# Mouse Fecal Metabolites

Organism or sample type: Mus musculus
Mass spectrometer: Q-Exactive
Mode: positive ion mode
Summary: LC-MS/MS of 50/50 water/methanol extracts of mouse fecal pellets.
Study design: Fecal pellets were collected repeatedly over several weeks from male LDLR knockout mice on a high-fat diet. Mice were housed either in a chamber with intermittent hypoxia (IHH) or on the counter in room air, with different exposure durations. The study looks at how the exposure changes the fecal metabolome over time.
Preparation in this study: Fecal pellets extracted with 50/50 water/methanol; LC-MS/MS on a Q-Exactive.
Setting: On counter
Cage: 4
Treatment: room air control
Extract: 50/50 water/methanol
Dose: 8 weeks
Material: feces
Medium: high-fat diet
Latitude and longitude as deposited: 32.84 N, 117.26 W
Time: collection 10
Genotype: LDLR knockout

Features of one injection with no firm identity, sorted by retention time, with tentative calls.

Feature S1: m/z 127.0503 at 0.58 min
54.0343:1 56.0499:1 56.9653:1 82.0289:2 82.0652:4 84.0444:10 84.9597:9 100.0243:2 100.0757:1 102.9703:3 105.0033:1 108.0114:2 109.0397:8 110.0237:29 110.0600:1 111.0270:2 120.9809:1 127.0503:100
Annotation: [M+H]+ of C5H6N2O2, probably Thymine, Cc1cnc(O)nc1O. Class: Diazines.
Candidates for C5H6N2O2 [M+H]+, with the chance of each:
- Thymine, Cc1cnc(O)nc1O (87%)
- none of these (13%)
Peak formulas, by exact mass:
- 56.0499 C3H6N+ (C2HNO2 lost)
- 82.0289 C4H4NO+ (CH3NO lost)
- 84.0444 C4H6NO+ (HNCO lost)
- 109.0397 C5H5N2O+ (H2O lost)
- 110.0237 C5H4NO2+ (NH3 lost)
- 127.0503 C5H7N2O2+ (precursor)

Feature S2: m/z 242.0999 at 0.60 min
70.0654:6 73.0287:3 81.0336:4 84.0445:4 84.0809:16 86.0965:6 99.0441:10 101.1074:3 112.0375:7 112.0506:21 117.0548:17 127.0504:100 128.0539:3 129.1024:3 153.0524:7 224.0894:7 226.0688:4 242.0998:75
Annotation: Composition C9H17NNaO5+; not identified further.

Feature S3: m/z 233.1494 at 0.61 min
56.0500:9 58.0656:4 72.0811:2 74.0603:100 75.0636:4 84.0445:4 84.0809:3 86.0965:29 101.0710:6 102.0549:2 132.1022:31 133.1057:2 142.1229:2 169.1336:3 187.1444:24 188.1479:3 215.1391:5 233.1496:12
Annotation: Likely formula C10H20N2O4 ([M+H]+, ion C10H21N2O4+). Class: Carboxylic acids and derivatives.
Candidates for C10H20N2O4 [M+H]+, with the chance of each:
- Threonylleucine, CC(C)CC(NC(=O)C(N)C(C)O)C(=O)O (30%)
- Thr-Ile, CCC(C)C(NC(=O)C(N)C(C)O)C(=O)O (10%)
- none of these (60%)
Peak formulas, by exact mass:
- 56.0500 C3H6N+
- 74.0603 C3H8NO+
- 86.0965 C5H12N+
- 101.0710 C4H9N2O+
- 132.1022 C6H14NO2+
- 187.1444 C9H19N2O2+ (CH2O2 lost)
- 215.1391 C10H19N2O3+ (H2O lost)
- 233.1496 C10H21N2O4+ (precursor)

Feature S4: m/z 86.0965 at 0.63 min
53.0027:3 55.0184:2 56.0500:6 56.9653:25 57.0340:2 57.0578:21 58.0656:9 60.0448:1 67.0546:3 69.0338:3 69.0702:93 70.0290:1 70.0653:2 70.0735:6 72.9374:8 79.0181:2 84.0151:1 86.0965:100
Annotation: Likely formula C5H11N ([M+H]+, ion C5H12N+). A better scan would help confirm this.
Candidates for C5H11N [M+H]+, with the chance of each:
- Piperidine, C1CCNCC1 (14%)
- pentan-2-imine, CCCC(C)=N (6%)
- none of these (80%)
Peak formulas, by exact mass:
- 56.0500 C3H6N+ (C2H6 lost)
- 58.0656 C3H8N+ (C2H4 lost)
- 69.0702 C5H9+ (NH3 lost)
- 86.0965 C5H12N+ (precursor)

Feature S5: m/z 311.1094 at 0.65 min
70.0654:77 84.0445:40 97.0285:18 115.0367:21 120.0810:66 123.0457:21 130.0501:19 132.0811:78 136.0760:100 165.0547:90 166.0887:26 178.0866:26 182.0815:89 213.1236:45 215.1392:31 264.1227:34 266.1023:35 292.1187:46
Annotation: Low-mass fragments fit 130.0501 C5H8NO3+, 84.0445 C4H6NO+, 70.0654 C4H8N+. Often a marker: 84.0445 (glutamate or glutamine fragment), 70.0654 (proline immonium); isomers are possible. No confident formula. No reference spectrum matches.

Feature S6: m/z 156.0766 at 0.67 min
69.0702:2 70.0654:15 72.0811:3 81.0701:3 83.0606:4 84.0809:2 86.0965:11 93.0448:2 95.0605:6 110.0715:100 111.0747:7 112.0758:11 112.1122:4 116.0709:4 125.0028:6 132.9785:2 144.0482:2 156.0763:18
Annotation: [M+H]+ of C6H9N3O2, probably histidine, NC(Cc1c[nH]cn1)C(=O)O. Class: Carboxylic acids and derivatives.
Candidates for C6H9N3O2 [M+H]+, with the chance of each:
- histidine, NC(Cc1c[nH]cn1)C(=O)O (80%)
- 2-(2-amino-1H-imidazol-5-yl)propanoic acid, CC(C(=O)O)c1cnc(N)[nH]1 (4%)
- none of these (16%)
Peak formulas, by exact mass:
- 70.0654 C4H8N+ (C2H2N2O2 lost)
- 95.0605 C5H7N2+ (CH3NO2 lost)
- 110.0715 C5H8N3+ histidine immonium
- 156.0763 C6H10N3O2+ (precursor)

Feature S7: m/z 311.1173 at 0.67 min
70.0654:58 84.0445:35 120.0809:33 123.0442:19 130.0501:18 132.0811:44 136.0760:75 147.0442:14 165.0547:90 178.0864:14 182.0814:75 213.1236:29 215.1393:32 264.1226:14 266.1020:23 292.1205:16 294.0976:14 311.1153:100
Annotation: Low-mass fragments fit 132.0811 C9H10N+, 130.0501 C5H8NO3+, 120.0809 C8H10N+, 84.0445 C4H6NO+, 70.0654 C4H8N+. Often a marker: 120.0809 (phenylalanine immonium), 84.0445 (glutamate or glutamine fragment), 70.0654 (proline immonium); isomers are possible. Tentative formulas, best first: C13H19N4O3S+, score 0.11. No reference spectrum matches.

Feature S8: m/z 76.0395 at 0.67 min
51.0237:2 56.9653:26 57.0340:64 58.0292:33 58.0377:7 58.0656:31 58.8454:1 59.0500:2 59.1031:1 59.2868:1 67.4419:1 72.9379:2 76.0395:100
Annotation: Composition C2H6NO2+; not identified further.

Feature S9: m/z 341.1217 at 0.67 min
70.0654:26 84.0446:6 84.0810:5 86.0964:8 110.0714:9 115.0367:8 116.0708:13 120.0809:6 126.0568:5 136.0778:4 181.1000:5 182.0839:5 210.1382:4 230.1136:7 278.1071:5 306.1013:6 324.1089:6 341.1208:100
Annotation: Low-mass fragments fit 120.0809 C8H10N+, 116.0708 C5H10NO2+, 86.0964 C5H12N+, 84.0810 C5H10N+, 84.0446 C4H6NO+, 70.0654 C4H8N+. Often a marker: 120.0809 (phenylalanine immonium), 86.0964 (leucine or isoleucine immonium), 84.0810 (lysine or pipecolate immonium); isomers are possible. No confident formula. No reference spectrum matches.

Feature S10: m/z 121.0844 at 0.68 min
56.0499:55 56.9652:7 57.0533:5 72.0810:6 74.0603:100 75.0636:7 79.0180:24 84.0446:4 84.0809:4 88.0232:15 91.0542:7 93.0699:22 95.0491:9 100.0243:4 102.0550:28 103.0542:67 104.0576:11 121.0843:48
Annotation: Tentative composition C8H10N+. The selected precursor is its M+1 isotope peak.

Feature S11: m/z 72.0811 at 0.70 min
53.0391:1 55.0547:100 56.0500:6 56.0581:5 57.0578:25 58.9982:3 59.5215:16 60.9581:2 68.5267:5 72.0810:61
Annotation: Composition C4H10N+; not identified further. May be an in-source fragment.
Peak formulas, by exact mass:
- 55.0547 C4H7+ (NH3 lost)
- 56.0500 C3H6N+ (CH4 lost)
- 72.0810 C4H10N+ (precursor)

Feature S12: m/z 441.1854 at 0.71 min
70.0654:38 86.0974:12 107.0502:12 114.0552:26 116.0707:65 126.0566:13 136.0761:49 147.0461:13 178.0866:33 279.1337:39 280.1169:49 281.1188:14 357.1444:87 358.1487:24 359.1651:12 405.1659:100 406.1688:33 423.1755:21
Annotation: Likely formula C20H28N2O9 ([M+H]+, ion C20H29N2O9+).
Candidates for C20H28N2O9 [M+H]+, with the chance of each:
- O=C(CNC(Cc1ccc(O)cc1)C(=O)N1CCCC1C(=O)O)C(O)C(O)C(O)CO (in silico) (9%)
- O=C(O)C1CCCN1C(=O)C(Cc1ccc(O)cc1)NCC1(O)OC(CO)C(O)C1O (in silico) (5%)
- none of these (86%)
Peak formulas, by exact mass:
- 70.0654 C4H8N+
- 86.0974 C5H12N+
- 107.0502 C7H7O+
- 114.0552 C5H8NO2+
- 116.0707 C5H10NO2+
- 136.0761 C8H10NO+
- 178.0866 C10H12NO2+
- 279.1337 C14H19N2O4+
- 280.1169 C14H18NO5+
- 357.1444 C19H21N2O5+ (CH8O4 lost)
- 405.1659 C20H25N2O7+ (2 H2O lost)
- 423.1755 C20H27N2O8+ (H2O lost)

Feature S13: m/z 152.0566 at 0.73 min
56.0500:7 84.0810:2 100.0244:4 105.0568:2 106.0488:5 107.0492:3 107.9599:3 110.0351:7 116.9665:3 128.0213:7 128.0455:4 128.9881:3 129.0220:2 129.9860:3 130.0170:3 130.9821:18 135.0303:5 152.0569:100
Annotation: Composition C5H6N5O+; not identified further.

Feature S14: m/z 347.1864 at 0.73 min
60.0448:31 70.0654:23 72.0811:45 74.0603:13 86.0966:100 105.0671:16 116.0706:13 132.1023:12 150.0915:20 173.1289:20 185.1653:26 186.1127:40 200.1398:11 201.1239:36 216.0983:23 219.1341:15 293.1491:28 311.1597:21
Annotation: Low-mass fragments fit 116.0706 C5H10NO2+, 86.0966 C5H12N+, 74.0603 C3H8NO+, 72.0811 C4H10N+, 70.0654 C4H8N+, 60.0448 C2H6NO+. Often a marker: 86.0966 (leucine or isoleucine immonium), 70.0654 (proline immonium); isomers are possible. No confident formula. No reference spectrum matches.

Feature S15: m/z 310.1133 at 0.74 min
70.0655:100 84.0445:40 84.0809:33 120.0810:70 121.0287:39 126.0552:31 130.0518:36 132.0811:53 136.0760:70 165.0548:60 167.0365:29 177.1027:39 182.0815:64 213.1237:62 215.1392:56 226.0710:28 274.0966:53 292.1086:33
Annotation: Likely formula C11H19NO9 ([M+H]+, ion C11H20NO9+). A better scan would help confirm this.
Candidates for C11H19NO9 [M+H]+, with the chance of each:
- N-acetylneuraminate, CC(=O)NC1C(O)CC(O)(C(=O)O)OC1C(O)C(O)CO (28%)
- Aceneuramic acid, CC(=O)NC(C(O)CC(=O)C(=O)O)C(O)C(O)C(O)CO (19%)
- CC(=O)NC(C(O)C(O)CO)C1OC(O)(C(=O)O)CC1O (13%)
- CC(=O)NC1C(O)CC2(OC1C(O)C(O)CO)OC2(O)O (5%)
- CC(=O)NC1C(O)CC(O)(C(=O)O)OC(C(O)CO)C1O (4%)
- none of these (31%)
Peak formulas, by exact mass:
- 70.0655 C4H8N+
- 84.0445 C4H6NO+
- 84.0809 C5H10N+
- 120.0810 C8H10N+
- 121.0287 C7H5O2+
- 126.0552 C6H8NO2+
- 132.0811 C9H10N+
- 136.0760 C8H10NO+
- 165.0548 C9H9O3+
- 182.0815 C9H12NO3+
- 226.0710 C10H12NO5+ (CH8O4 lost)

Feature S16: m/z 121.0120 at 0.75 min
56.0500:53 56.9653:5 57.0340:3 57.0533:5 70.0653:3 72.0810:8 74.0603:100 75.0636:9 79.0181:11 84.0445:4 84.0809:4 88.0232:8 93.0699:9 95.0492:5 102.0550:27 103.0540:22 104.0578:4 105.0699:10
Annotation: No confident formula. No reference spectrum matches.

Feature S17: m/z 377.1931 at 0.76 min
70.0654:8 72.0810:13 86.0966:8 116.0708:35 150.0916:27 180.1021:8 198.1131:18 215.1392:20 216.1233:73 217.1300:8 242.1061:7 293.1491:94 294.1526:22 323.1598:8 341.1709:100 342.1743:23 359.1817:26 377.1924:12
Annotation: Likely formula C16H28N2O8 ([M+H]+, ion C16H29N2O8+). Class: Carboxylic acids and derivatives.
Candidates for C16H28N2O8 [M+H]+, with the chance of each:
- CC(C)C(NCC(=O)C(O)C(O)C(O)CO)C(=O)N1CCCC1C(=O)O (in silico) (9%)
- CC(C)C(NCC1(O)OC(CO)C(O)C1O)C(=O)N1CCCC1C(=O)O (in silico) (5%)
- none of these (86%)
Peak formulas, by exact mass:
- 70.0654 C4H8N+
- 72.0810 C4H10N+
- 86.0966 C5H12N+
- 116.0708 C5H10NO2+
- 150.0916 C9H12NO+
- 180.1021 C10H14NO2+
- 198.1131 C10H16NO3+
- 215.1392 C10H19N2O3+
- 216.1233 C10H18NO4+
- 293.1491 C15H21N2O4+ (CH8O4 lost)
- 323.1598 C16H23N2O5+ (3 H2O lost)
- 341.1709 C16H25N2O6+ (2 H2O lost)
- 359.1817 C16H27N2O7+ (H2O lost)
- 377.1924 C16H29N2O8+ (precursor)

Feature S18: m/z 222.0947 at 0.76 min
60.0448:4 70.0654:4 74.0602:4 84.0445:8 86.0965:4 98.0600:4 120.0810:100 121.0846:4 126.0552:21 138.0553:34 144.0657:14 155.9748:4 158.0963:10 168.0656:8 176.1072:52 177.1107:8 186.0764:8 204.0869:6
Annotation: Low-mass fragments fit 158.0963 C11H12N+, 120.0810 C8H10N+, 84.0445 C4H6NO+. Often a marker: 120.0810 (phenylalanine immonium); isomers are possible. No confident formula. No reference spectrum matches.

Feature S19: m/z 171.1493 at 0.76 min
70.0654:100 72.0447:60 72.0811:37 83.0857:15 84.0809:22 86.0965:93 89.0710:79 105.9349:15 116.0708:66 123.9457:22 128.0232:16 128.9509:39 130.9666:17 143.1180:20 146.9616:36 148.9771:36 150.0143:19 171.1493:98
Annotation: Likely formula C9H18N2O ([M+H]+, ion C9H19N2O+).
Candidates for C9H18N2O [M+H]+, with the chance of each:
- 3-Cyclohexyl-1,1-dimethylurea, CN(C)C(=O)NC1CCCCC1 (8%)
- [(E)-hex-2-enyl] N,N-dimethylcarbamimidate, CCCC=CCOC(=N)N(C)C (5%)
- none of these (87%)
Peak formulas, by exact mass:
- 70.0654 C4H8N+
- 72.0447 C3H6NO+ (C6H13N lost)
- 72.0811 C4H10N+ (C5H9NO lost)
- 83.0857 C6H11+ (C3H8N2O lost)
- 84.0809 C5H10N+ (C4H9NO lost)
- 86.0965 C5H12N+ (C4H7NO lost)
- 89.0710 C3H9N2O+ (C6H10 lost)
- 143.1180 C7H15N2O+ (C2H4 lost)
- 171.1493 C9H19N2O+ (precursor)

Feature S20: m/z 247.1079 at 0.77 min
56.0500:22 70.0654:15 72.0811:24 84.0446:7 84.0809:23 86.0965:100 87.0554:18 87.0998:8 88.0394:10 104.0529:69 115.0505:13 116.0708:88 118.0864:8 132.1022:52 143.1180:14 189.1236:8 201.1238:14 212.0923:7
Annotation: Low-mass fragments fit 88.0394 C3H6NO2+, 87.0554 C3H7N2O+, 84.0809 C5H10N+, 84.0446 C4H6NO+, 72.0811 C4H10N+, 70.0654 C4H8N+, 56.0500 C3H6N+. Often a marker: 84.0809 (lysine or pipecolate immonium), 70.0654 (proline immonium); isomers are possible. No confident formula. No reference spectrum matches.

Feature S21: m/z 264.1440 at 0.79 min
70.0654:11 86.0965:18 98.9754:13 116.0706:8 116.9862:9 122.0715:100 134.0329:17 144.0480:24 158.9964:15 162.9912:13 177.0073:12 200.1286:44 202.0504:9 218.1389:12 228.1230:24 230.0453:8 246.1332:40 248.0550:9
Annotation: Tentative composition C11H23N2O3S+. The selected precursor is its M+1 isotope peak.

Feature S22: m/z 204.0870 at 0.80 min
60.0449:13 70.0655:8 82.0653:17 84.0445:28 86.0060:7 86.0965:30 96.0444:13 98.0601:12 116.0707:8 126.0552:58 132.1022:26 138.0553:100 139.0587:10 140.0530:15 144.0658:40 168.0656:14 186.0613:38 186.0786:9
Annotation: [M+H-H2O]+ of C8H15NO6; a weak lead is N-acetylglucosamine, CC(=O)NC1C(O)OC(CO)C(O)C1O or something close to it.
Candidates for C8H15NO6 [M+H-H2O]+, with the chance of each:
- N-acetylglucosamine, CC(=O)NC1C(O)OC(CO)C(O)C1O (17%)
- N-Acetyl-D-Mannosamine, CC(=O)NC(C=O)C(O)C(O)C(O)CO (5%)
- CC(=O)NC1C(O)C(O)OC(CO)C1O (4%)
- none of these (74%)
Peak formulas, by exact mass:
- 60.0449 C2H6NO+
- 70.0655 C4H8N+
- 82.0653 C5H8N+
- 84.0445 C4H6NO+
- 86.0965 C5H12N+
- 96.0444 C5H6NO+
- 98.0601 C5H8NO+
- 116.0707 C5H10NO2+ (C3H4O3 lost)
- 126.0552 C6H8NO2+ (C2H6O3 lost)
- 132.1022 C6H14NO2+ (C2O3 lost)
- 138.0553 C7H8NO2+ (CH6O3 lost)
- 144.0658 C6H10NO3+ (C2H4O2 lost)
- 168.0656 C8H10NO3+ (2 H2O lost)

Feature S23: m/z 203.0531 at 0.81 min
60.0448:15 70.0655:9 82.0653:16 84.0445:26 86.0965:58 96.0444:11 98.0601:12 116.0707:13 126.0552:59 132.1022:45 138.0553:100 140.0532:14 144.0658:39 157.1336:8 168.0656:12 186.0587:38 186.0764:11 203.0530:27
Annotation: Low-mass fragments fit 84.0445 C4H6NO+, 82.0653 C5H8N+, 60.0448 C2H6NO+. Often a marker: 84.0445 (glutamate or glutamine fragment); isomers are possible. No confident formula. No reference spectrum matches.

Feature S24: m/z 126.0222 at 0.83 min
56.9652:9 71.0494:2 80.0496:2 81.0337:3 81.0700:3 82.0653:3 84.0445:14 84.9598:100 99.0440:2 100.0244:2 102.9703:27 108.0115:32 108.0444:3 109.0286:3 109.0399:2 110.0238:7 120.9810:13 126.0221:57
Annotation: Composition C2H8NO3S+; not identified further. Much of the strong signal is not assigned to this ion.

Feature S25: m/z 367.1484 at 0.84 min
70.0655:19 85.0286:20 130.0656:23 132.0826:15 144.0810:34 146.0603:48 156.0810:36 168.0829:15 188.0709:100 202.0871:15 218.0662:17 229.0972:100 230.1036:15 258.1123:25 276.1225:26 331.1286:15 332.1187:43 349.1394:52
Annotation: [M+H]+ of C17H22N2O7; probably 1-beta-D-Glucopyranosyl-L-tryptophan, NC(Cc1cn(C2OC(CO)C(O)C(O)C2O)c2ccccc12)C(=O)O or a near isomer.
Candidates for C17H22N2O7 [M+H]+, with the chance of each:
- Tryptophan 2-C-mannoside, NC(Cc1c(C2OC(CO)C(O)C(O)C2O)[nH]c2ccccc12)C(=O)O (30%)
- 1-beta-D-Glucopyranosyl-L-tryptophan, NC(Cc1cn(C2OC(CO)C(O)C(O)C2O)c2ccccc12)C(=O)O (22%)
- O=C(O)C1Cc2c([nH]c3ccccc23)C(C(O)C(O)C(O)C(O)CO)N1 (3%)
- none of these (45%)
Peak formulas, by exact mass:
- 70.0655 C4H8N+
- 85.0286 C4H5O2+
- 130.0656 C9H8N+
- 144.0810 C10H10N+
- 146.0603 C9H8NO+
- 156.0810 C11H10N+
- 188.0709 C11H10NO2+
- 202.0871 C12H12NO2+
- 218.0662 C8H12NO6+
- 229.0972 C13H13N2O2+
- 230.1036 C10H16NO5+
- 258.1123 C15H16NO3+
- 276.1225 C15H18NO4+ (C2H5NO3 lost)
- 331.1286 C17H19N2O5+ (2 H2O lost)
- 349.1394 C17H21N2O6+ (H2O lost)
